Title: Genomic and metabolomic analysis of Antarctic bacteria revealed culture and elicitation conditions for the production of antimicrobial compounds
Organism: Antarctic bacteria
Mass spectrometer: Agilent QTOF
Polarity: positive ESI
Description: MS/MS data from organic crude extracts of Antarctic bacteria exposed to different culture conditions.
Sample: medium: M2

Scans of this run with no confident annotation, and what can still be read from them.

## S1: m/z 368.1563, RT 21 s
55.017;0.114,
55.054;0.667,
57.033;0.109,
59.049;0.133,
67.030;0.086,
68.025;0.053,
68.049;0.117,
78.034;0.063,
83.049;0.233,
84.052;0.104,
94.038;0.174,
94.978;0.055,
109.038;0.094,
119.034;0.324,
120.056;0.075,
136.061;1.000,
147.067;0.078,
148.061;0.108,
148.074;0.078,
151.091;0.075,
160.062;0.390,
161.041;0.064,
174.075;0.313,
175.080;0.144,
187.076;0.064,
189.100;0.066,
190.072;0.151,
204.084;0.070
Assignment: Tentative composition C15H22N5O6+. Estimated probability 0.63.
Peaks: 190.072: C8H8N5O+ | 187.076: C12H11O2+ | 160.062: C7H6N5+ | 147.067: C7H7N4+ | 94.038: C4H4N3+ | 83.049: C5H7O+ | 78.034: C5H4N+ | 68.049: C4H6N+ | 67.030: C3H3N2+ | 59.049: C3H7O+ | 57.033: C3H5O+ | 55.054: C4H7+ | 55.017: C3H3O+

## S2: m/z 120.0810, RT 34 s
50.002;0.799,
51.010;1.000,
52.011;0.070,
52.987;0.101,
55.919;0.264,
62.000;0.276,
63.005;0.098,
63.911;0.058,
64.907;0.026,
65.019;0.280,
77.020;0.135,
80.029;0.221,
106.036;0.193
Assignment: Tentative composition C8H10N+. A better scan would help confirm this. Estimated probability 0.87.
Peaks: 50.002: C3N+ (loss of C5H10)

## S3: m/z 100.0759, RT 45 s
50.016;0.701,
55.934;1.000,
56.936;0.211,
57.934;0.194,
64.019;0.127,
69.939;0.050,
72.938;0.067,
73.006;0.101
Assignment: Tentative composition C5H10NO+. May be an in-source fragment. Some main peaks are unassigned, so the spectrum may be mixed.

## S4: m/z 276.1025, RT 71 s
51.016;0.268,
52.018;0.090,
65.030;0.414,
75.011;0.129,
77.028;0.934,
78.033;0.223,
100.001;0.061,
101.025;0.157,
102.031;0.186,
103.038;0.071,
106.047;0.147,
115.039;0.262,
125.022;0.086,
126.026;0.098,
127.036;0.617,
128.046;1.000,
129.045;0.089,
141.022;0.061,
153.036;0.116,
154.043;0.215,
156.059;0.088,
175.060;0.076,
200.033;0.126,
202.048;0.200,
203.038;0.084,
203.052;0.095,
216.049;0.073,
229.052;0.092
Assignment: Fragments with one fitting formula: 103.038 C4H7O3+, 100.001 C3H2NO3+.

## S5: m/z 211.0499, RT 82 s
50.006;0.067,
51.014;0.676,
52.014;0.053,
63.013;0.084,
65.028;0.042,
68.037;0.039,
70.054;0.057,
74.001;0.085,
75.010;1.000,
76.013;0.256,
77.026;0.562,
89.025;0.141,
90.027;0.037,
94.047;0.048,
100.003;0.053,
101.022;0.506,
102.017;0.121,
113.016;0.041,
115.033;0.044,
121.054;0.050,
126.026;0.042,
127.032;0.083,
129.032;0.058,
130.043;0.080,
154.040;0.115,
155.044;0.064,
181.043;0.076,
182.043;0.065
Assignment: Fragments with one fitting formula: 102.017 C3H4NO3+.

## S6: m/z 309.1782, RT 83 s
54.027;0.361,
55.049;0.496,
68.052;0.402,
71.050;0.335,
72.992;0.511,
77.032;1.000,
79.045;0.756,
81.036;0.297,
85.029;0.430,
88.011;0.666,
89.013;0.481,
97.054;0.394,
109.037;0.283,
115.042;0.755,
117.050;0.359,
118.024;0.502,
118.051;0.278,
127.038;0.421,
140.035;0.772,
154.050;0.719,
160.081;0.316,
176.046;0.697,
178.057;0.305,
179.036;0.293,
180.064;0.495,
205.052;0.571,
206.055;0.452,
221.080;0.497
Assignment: Fragments with one fitting formula: 85.029 C4H5O2+, 72.992 C2HO3+.

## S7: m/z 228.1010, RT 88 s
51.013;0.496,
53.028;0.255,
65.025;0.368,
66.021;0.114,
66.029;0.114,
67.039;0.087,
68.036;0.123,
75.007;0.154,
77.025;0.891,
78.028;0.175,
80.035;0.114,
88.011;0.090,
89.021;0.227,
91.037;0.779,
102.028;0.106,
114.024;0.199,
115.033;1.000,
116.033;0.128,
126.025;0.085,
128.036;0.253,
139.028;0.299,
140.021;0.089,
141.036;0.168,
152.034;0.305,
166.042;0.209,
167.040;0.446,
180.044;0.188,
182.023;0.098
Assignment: Fragments with one fitting formula: 91.037 C3H7O3+.

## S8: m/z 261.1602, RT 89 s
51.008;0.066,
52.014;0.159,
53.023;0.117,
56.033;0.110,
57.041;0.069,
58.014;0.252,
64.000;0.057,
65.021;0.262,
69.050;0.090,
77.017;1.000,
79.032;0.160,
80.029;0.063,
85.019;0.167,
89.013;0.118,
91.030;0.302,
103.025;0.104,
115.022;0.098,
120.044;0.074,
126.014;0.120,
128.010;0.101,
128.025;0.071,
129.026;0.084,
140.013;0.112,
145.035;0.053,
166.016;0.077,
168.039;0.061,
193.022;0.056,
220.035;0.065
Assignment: Tentative composition C15H21N2O2+. A better scan would help confirm this. Some main peaks are unassigned, so the spectrum may be mixed.

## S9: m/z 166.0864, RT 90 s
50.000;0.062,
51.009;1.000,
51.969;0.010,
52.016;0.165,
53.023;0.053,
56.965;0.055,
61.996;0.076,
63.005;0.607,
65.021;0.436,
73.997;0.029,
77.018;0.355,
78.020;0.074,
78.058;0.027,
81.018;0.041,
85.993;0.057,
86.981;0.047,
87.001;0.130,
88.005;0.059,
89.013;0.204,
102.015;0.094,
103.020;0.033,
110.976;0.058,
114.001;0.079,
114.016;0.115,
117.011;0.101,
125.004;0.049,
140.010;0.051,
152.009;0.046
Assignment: C9H12NO2+; most likely C9H11NO2 as [M+H]+. No structure assigned. Some main peaks are unassigned, so the spectrum may be mixed.

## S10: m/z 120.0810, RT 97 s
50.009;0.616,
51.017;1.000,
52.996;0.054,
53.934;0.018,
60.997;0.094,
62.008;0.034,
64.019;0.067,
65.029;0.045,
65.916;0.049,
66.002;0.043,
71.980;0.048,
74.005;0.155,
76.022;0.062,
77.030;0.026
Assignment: Tentative composition C8H10N+. Some main peaks are unassigned, so the spectrum may be mixed.

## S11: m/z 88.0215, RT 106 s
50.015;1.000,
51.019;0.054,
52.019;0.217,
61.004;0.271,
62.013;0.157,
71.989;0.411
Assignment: Tentative composition C3H6NS+. A better scan would help confirm this. Some main peaks are unassigned, so the spectrum may be mixed.

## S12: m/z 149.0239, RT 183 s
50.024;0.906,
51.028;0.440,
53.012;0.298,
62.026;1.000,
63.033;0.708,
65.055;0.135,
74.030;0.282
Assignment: Tentative composition C8H5O3+. Some main peaks are unassigned, so the spectrum may be mixed.
